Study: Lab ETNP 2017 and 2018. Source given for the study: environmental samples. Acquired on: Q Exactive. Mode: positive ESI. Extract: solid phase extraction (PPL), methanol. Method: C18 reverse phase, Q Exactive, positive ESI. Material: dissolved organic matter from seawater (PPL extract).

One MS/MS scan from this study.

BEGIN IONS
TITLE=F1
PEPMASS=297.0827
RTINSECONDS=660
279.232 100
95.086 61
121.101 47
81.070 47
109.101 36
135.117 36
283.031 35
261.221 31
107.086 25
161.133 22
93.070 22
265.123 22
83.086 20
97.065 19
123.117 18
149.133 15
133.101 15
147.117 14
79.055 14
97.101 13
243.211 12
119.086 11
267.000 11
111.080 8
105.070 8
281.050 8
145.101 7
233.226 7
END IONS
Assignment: Reads as metal adduct ion. A better scan would help confirm this.
